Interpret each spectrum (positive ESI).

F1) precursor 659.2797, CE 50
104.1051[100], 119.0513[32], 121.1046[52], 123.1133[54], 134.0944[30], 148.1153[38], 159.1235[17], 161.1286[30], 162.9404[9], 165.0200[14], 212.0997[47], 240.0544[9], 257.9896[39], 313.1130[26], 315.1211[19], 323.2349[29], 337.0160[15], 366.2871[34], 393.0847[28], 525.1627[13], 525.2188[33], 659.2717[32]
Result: Ion formula probably C33H50NaO8P2+. Another ion of the same compound would help confirm this. (p = 0.69). Eluted at 587 s.
Peaks: 323.2349: C23H31O+

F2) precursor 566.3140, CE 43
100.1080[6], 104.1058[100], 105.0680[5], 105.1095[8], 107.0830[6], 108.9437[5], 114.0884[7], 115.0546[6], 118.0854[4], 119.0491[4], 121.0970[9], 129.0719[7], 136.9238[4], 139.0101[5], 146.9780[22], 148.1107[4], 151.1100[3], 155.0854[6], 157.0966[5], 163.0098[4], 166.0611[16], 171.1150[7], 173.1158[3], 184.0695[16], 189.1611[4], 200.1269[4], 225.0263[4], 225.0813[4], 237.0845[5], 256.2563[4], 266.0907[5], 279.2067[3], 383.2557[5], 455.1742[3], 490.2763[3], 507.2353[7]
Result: Ion formula probably C28H50NNaO7P+. Another ion of the same compound would help confirm this. (p = 0.52). Eluted at 571 s.
Peaks: 383.2557: C25H35O3+; 237.0845: C7H19NaO5P+; 225.0263: C8H11NaO4P+; 200.1269: C10H18NO3+; 171.1150: C13H15+; 119.0491: C8H7O+; 105.0680: C8H9+; 104.1058: C5H14NO+

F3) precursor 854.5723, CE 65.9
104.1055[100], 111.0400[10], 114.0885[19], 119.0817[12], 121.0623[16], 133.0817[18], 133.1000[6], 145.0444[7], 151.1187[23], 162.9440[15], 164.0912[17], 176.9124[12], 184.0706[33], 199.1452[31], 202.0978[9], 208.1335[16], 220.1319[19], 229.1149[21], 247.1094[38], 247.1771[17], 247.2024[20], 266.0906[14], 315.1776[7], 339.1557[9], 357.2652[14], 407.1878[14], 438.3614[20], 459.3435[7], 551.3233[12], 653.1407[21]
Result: Small ions: 133.1000 C10H13+, 104.1055 C5H14NO+. Possible markers: 104.1055 (choline). Eluted at 572 s.

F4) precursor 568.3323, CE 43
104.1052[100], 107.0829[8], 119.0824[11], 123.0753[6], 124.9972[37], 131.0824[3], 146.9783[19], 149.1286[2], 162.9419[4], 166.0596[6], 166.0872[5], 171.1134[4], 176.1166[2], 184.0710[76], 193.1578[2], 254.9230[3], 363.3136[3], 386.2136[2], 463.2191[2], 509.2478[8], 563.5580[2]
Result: A weak lead: LPC 22:6, C30H50NO7P, [M+H]+. This scan alone may not settle the call. (p = 0.68). Eluted at 569 s.
Peaks: 184.0710: C5H15NO4P+; 162.9419: C3O6P+; 104.1052: C5H14NO+

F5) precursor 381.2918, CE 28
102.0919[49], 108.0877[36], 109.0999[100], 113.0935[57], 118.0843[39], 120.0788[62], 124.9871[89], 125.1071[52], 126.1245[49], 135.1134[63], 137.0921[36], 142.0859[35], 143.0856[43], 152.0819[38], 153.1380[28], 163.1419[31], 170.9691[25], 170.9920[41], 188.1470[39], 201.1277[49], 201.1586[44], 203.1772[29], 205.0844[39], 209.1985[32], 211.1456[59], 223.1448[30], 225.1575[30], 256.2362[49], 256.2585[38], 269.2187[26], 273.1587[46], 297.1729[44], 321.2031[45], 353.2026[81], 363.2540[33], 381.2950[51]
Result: Small ions: 163.1419 C7H19N2O2+, 153.1380 C9H17N2+, 142.0859 C7H12NO2+, 125.1071 C7H13N2+, 120.0788 C8H10N+, 109.0999 C8H13+. Possible markers: 120.0788 (phenylalanine immonium). Eluted at 580 s.

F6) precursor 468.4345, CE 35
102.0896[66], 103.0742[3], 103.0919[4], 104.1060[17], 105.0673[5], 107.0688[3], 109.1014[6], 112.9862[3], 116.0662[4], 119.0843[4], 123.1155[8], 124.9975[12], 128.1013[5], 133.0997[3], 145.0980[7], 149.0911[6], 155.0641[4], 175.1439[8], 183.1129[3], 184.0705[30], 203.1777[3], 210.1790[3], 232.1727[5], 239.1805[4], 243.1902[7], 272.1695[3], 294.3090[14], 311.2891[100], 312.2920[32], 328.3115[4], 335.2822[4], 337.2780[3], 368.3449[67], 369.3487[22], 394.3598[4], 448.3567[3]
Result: Small ions: 123.1155 C9H15+, 104.1060 C5H14NO+. Possible markers: 104.1060 (choline). Eluted at 587 s.

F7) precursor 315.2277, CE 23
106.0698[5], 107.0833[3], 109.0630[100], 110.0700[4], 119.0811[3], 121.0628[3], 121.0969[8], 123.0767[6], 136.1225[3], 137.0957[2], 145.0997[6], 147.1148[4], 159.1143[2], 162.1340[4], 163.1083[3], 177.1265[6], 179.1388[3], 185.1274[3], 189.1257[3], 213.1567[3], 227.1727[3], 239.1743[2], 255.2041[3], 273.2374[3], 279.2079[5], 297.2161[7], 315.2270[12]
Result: Tentatively progesterone, CC(=O)C1CCC2C3CCC4=CC(=O)CCC4(C)C3CCC12C or a related isomer (C21H30O2, [M+H]+). Class: Steroids and steroid derivatives. This scan alone may not settle the call. (p = 0.62). Eluted at 573 s.
Peaks: 315.2270: C21H31O2+ precursor; 279.2079: C21H27+ (loss of 2 H2O); 177.1265: C12H17O+; 147.1148: C11H15+; 145.0997: C11H13+; 109.0630: C7H9O+
Structure candidates for C21H30O2 [M+H]+, most likely first: 0.43 progesterone, CC(=O)C1CCC2C3CCC4=CC(=O)CCC4(C)C3CCC12C; 0.12 CC(=O)C1CCC2C1CCC1(C)C2CCC2=CC(=O)CCC21C; 0.08 C=C1CCC(O)CC1=CC=C1CCCC2(C)C(C(C)=O)CCC12; 0.04 CC(C)C12CCC3C(CCC4=CC(=O)CCC43C)C1CCC2=O; 0.03 CC(=O)C1CCC2C3CCC4=CCC(=O)CC4(C)C3CCC12C; 0.30 other

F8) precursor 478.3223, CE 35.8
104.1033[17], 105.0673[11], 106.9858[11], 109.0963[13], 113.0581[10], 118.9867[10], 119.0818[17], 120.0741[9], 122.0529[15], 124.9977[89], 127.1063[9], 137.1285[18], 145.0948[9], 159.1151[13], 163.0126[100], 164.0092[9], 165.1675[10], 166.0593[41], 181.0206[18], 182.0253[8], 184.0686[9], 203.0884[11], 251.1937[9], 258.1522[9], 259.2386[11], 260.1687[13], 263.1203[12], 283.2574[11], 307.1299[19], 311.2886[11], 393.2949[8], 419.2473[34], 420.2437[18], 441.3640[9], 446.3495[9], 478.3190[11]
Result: Precursor loses C3H9N to 419.2473. Small ions: 159.1151 C12H15+. Eluted at 590 s.

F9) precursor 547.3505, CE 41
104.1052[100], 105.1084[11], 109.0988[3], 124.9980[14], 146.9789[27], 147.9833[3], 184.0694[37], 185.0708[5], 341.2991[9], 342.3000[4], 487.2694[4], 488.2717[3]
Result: Ion formula probably C26H54NNaO7P+. What was isolated is the M+1 isotope of that ion. (p = 0.63). Eluted at 576 s.

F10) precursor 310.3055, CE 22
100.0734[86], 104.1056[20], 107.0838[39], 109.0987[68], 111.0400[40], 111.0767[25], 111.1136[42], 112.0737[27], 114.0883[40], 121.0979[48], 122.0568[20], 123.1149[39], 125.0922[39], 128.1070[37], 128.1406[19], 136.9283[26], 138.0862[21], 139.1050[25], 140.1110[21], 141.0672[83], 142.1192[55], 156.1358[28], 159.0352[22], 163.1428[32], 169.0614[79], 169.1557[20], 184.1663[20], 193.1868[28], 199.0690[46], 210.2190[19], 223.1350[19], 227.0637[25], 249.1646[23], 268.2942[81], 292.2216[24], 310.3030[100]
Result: Precursor loses C2H2O to 268.2942. Small ions: 107.0838 C8H11+, 104.1056 C5H14NO+. Possible markers: 104.1056 (choline). Eluted at 581 s.

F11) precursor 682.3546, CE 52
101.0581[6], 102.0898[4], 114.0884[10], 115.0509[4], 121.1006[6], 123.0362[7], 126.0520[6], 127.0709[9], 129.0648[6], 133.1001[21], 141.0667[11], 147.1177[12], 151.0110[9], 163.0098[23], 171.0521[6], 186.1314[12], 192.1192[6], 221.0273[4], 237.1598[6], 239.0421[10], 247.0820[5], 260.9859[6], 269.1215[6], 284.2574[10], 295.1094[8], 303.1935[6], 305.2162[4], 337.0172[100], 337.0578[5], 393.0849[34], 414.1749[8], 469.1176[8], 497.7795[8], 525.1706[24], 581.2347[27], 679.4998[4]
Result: Small ions: 133.1001 C10H13+, 129.0648 C5H9N2O2+, 121.1006 C9H13+. Eluted at 581 s.

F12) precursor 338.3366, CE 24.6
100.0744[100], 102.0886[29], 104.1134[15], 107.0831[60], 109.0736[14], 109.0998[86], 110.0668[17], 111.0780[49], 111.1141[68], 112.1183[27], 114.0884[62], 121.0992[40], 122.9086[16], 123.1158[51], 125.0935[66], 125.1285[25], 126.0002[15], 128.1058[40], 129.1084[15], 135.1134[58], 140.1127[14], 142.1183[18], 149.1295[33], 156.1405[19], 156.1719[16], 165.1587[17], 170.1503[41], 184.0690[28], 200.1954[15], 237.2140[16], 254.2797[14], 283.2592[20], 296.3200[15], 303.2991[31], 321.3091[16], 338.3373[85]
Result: Precursor loses NH3 to 321.3091, H2O + NH3 to 303.2991. Small ions: 123.1158 C9H15+, 109.0998 C8H13+. Eluted at 587 s.

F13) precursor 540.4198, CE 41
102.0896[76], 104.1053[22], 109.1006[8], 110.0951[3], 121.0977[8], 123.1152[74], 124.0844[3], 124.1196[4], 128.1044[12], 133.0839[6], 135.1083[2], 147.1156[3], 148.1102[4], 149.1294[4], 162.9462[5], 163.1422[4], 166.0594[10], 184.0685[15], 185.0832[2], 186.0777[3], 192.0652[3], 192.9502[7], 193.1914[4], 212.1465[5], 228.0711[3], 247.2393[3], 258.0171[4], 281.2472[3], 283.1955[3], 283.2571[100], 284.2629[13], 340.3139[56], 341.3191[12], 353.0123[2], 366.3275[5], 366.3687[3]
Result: Small ions: 123.1152 C9H15+, 109.1006 C8H13+, 104.1053 C5H14NO+. Possible markers: 104.1053 (choline). Eluted at 570 s.

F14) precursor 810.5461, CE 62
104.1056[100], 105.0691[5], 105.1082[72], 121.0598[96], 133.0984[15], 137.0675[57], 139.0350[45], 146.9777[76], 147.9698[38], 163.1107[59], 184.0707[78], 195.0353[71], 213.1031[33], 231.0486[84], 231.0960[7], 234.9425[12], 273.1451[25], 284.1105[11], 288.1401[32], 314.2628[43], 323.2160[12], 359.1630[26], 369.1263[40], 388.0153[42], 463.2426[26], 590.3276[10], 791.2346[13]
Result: Small ions: 163.1107 C11H15O+, 105.0691 C8H9+, 104.1056 C5H14NO+. Possible markers: 104.1056 (choline). Eluted at 569 s.

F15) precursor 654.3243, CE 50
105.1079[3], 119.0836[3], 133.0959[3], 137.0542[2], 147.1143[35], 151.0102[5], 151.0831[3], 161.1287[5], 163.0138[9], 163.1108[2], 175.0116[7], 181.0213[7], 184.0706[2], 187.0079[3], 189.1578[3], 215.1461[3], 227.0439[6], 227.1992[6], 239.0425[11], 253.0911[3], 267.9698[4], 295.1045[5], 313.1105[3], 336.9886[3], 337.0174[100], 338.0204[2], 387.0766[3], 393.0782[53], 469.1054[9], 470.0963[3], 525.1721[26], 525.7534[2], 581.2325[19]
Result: Ion formula probably C33H54NO8P2+. Another ion of the same compound would help confirm this. Eluted at 587 s.

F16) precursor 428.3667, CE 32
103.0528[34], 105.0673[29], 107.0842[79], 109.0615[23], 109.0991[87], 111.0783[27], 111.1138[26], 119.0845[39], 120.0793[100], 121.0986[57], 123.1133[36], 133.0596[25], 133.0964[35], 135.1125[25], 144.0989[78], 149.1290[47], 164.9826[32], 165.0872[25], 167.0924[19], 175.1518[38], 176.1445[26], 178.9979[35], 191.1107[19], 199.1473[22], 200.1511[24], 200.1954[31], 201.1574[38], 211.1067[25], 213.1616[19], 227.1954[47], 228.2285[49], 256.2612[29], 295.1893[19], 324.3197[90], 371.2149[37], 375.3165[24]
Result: Small ions: 120.0793 C8H10N+, 119.0845 C9H11+, 107.0842 C8H11+, 103.0528 C8H7+. Possible markers: 120.0793 (phenylalanine immonium). Eluted at 581 s.

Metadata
Source: Homo sapiens
Instrument: Agilent 6550 QTOF
Sample: method: RPLC positive mode; material: follicular fluid; clinical group: unexplained infertility; fertility status: UI; sample source: Follicular fluid
Data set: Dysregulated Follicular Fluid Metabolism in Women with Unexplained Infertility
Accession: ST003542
